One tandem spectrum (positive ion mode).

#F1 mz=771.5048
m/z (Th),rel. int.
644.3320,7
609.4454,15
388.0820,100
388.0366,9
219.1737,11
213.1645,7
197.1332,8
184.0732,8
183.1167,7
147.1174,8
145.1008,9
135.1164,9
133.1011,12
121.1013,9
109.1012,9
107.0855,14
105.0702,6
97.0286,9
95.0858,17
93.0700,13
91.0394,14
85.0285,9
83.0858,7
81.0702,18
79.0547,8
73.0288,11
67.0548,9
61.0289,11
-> By mass alone: 147.1174 C11H15+, 133.1011 C10H13+, 121.1013 C9H13+, 109.1012 C8H13+, 107.0855 C8H11+, 105.0702 C8H9+, 97.0286 C5H5O2+, 95.0858 C7H11+, 93.0700 C7H9+, 91.0394 C3H7O3+, 85.0285 C4H5O2+, 83.0858 C6H11+, 81.0702 C6H9+, 79.0547 C6H7+, 73.0288 C3H5O2+, 61.0289 C2H5O2+. Retention 32.2 min.

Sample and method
Species: Nelumbo nucifera
MS platform: Q Exactive
Study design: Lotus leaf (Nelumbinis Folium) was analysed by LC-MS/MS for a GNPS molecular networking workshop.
Method: Q Exactive
Material: leaf
Study: Workshop molecular network
